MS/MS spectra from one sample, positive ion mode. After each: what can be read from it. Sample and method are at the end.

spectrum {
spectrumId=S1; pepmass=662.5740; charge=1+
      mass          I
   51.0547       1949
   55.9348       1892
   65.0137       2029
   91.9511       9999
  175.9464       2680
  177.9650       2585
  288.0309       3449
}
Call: Likely inorganic or metal-containing ion. Confidence 0.65. tR 819 s. CE 27.5.

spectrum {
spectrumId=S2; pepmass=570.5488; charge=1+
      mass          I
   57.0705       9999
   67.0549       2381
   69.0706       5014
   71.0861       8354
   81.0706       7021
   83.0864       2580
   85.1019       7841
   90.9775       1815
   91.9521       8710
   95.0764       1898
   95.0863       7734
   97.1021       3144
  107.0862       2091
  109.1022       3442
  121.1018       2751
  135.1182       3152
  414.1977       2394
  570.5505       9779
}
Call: Low-mass fragments fit 135.1182 C10H15+, 121.1018 C9H13+, 109.1022 C8H13+, 107.0862 C8H11+, 97.1021 C7H13+, 95.0863 C7H11+, 85.1019 C6H13+, 83.0864 C6H11+, 81.0706 C6H9+, 71.0861 C5H11+, 69.0706 C5H9+, 67.0549 C5H7+, 57.0705 C4H9+. Formula: undetermined. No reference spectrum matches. tR 821 s. CE 27.5.

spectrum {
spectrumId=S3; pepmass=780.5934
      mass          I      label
   57.0339        868   C3H5O+
   57.0703       1716    C4H9+
   71.0860       1875   C5H11+
   85.1016       1568   C6H13+
   86.0970        768  C5H12N+
   91.9527       1128
  146.9821       1982
  170.8313        401
  184.0741       9999 C5H15NO4P+
  341.9607        449
  597.4834       1326 C32H70O7P+
  652.6188        457
}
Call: C45H83NO7P+; most likely C45H82NO7P as [M+H]+. No structure assigned. Likely class: Glycerophospholipids. A better scan would help confirm this. Confidence 0.75. The spectrum may be mixed. tR 821 s. CE 27.5.

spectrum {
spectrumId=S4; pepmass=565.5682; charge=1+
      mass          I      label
   91.9522        785
  281.2962       3193 C18H37N2+
  282.2485        423
  282.2801       9999 C18H36NO+
  299.3062       3288 C18H39N2O+
  309.3272       2983 C20H41N2+
  310.3112       9032 C20H40NO+
  327.3380       2964 C20H43N2O+
  565.5682        482 C36H73N2O2+ precursor
}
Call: [M+H]+ of C36H72N2O2; probably N-[2-(hexadecanoylamino)ethyl]octadecanamide, CCCCCCCCCCCCCCCCCC(=O)NCCNC(=O)CCCCCCCCCCCCCCC or a near isomer. Likely class: Fatty Acyls. Confidence 0.73. tR 823 s. CE 27.5.
Ranked candidates for C36H72N2O2 [M+H]+: N-[2-(hexadecanoylamino)ethyl]octadecanamide, CCCCCCCCCCCCCCCCCC(=O)NCCNC(=O)CCCCCCCCCCCCCCC (0.73) | something else (0.27)

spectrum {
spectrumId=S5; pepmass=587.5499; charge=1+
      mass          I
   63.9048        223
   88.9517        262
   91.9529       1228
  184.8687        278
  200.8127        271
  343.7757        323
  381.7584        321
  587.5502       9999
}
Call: Composition C36H72N2NaO2+; not identified further. This ion alone may not settle the call. tR 823 s. CE 27.5.

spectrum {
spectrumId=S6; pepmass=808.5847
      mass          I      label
   57.0191        527
   83.1008        528
   86.0966       3200  C5H12N+
   91.9532       2367
  146.9823       8153 C2H5NaO4P+
  153.9566        695
  184.0741       9999
  188.7928        682
  199.9846        797
  231.1589        668 C12H23O4+
  546.6584        619
  555.8022        769
  603.5337       1754
  625.5043       1564
}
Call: Ion formula probably C44H84NNaO8P+. This ion alone may not settle the call. Confidence 0.70. tR 826 s. CE 27.5.

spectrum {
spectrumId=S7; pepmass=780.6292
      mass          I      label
   57.0339        773   C3H5O+
   57.0703       1806    C4H9+
   71.0858       2390   C5H11+
   85.1013       1882   C6H13+
   86.0969        729  C5H12N+
   91.9481        687
   91.9537        609
  146.9825       1438
  184.0740       9999 C5H15NO4P+
  594.6101        410
  597.4844        629
  639.5666        410
}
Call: Ion formula probably C46H87NO6P+. This ion alone may not settle the call. Confidence 0.80. The spectrum may be mixed. tR 826 s. CE 27.5.

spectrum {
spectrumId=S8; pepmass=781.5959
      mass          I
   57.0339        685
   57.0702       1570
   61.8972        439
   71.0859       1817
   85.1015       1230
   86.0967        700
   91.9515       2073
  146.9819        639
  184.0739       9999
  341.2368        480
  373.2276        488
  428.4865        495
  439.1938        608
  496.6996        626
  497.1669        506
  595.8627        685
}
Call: Likely the lipid PE O-40:5 (C45H82NO7P, [M+H]+). The selected precursor is its M+1 isotope peak. Confidence 0.73. The spectrum may be mixed. tR 826 s. CE 27.5.

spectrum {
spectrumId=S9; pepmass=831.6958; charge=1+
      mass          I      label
  184.0740       9999 C5H15NO4P+
}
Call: Ion formula probably C47H96N2O7P+. A better scan would help confirm this. Confidence 0.79. tR 828 s. CE 27.5.

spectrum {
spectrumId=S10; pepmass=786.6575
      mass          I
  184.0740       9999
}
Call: Likely the lipid SM 40:2;O2 (C45H89N2O6P, [M+H]+). The selected precursor is its M+1 isotope peak. Confidence 0.83. The spectrum may be mixed. tR 828 s. CE 27.5.

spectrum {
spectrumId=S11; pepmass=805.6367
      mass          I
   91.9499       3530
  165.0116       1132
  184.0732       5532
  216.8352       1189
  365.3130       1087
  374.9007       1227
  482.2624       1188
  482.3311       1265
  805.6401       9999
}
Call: Composition C44H90N2O8P+; not identified further. This ion alone may not settle the call. tR 829 s. CE 27.5.

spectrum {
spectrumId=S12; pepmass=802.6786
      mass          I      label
  184.0740       9999 C5H15NO4P+
  185.0774        712
}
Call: Tentatively the lipid SM 40:2;O2 (C45H89N2O6P, [M+NH4]+). This ion alone may not settle the call. Confidence 0.52. The spectrum may be mixed. tR 832 s. CE 27.5.

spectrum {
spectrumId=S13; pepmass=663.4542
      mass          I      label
   79.0328       1329
   91.9480       2462
   91.9536       3718
  117.9966       1283
  213.7513       1352
  218.9424       1321
  340.0212       1278
  439.2047       2446 C26H32O4P+
  446.1604       1286
  495.2674       9999 C30H40O4P+
  551.3317       4755 C34H48O4P+
  607.3933       2661 C38H56O4P+ (loss of C4H8)
}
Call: Tentatively Tris(2,4-di-tert-butylphenyl)phosphate, CC(C)(C)c1ccc(OP(=O)(Oc2ccc(C(C)(C)C)cc2C(C)(C)C)Oc2ccc(C(C)(C)C)cc2C(C)(C)C)c(C(C)(C)C)c1 (C42H63O4P, [M+H]+). Confidence 0.65. tR 832 s. CE 27.5.
Ranked candidates for C42H63O4P [M+H]+: Tris(2,4-di-tert-butylphenyl)phosphate, CC(C)(C)c1ccc(OP(=O)(Oc2ccc(C(C)(C)C)cc2C(C)(C)C)Oc2ccc(C(C)(C)C)cc2C(C)(C)C)c(C(C)(C)C)c1 (0.65) | tris(3,5-ditert-butylphenyl) phosphate, CC(C)(C)c1cc(OP(=O)(Oc2cc(C(C)(C)C)cc(C(C)(C)C)c2)Oc2cc(C(C)(C)C)cc(C(C)(C)C)c2)cc(C(C)(C)C)c1 (0.07) | something else (0.28)

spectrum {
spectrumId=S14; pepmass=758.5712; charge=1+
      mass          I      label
   86.0971        409  C5H12N+
  184.0740       9999 C5H15NO4P+
}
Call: C42H81NO8P+; most likely C42H80NO8P as [M+H]+. No structure assigned. Likely class: Glycerophospholipids. Confidence 0.74. tR 836 s. CE 27.5.

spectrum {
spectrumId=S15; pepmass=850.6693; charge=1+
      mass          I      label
   86.0967        496  C5H12N+
   91.9498        901
  184.0740       9999 C5H15NO4P+
}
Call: Likely the lipid PC O-42:5 (C50H92NO7P, [M+H]+). Confidence 0.85. tR 838 s. CE 27.5.

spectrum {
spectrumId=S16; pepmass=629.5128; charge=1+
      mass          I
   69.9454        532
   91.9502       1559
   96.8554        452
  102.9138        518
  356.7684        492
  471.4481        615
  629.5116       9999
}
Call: Likely inorganic or metal-containing ion. Confidence 0.65. tR 838 s. CE 27.5.

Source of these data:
Species: Mus musculus
MS platform: Thermo Q Exactive Orbitrap
Material: blood plasma
Medium: control diet
Treatment: vehicle
Sample: diet: ctrl; sample source: Plasma; chromatography: Reversed phase; Thermo Acclaim C30 (150 x 2.1mm,3um)
Title: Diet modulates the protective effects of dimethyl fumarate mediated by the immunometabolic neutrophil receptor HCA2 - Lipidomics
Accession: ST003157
